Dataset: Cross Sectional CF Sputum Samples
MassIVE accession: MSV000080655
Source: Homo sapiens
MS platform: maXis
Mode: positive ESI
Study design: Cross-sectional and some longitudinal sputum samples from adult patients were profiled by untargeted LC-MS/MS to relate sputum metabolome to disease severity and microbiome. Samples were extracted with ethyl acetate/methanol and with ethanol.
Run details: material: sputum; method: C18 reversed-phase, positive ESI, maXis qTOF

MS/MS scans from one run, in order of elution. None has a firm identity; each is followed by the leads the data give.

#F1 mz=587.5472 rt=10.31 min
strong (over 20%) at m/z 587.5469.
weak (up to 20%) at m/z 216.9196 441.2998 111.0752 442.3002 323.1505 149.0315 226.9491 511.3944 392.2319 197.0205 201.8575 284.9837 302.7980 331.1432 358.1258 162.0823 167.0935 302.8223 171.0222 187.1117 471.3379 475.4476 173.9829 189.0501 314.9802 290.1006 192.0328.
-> Best ion formula, uncertain: C36H72N2NaO2+. This ion alone may not settle the call.

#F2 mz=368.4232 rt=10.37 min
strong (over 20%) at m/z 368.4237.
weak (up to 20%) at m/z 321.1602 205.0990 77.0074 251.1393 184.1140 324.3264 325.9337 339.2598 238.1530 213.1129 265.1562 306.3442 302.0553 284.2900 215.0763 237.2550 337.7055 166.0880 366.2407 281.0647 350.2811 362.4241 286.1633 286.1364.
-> Best ion formula, uncertain: C25H54N+. This scan alone may not settle the call.

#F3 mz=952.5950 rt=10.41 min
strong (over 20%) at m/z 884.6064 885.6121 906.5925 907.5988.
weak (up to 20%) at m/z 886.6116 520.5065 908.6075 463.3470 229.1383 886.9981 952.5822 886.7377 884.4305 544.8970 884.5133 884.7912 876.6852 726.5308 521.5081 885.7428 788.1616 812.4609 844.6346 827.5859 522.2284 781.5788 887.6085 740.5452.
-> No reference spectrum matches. Formula: undetermined. Neutral losses: CO2 to 908.6075, CH2O2 to 906.5925.
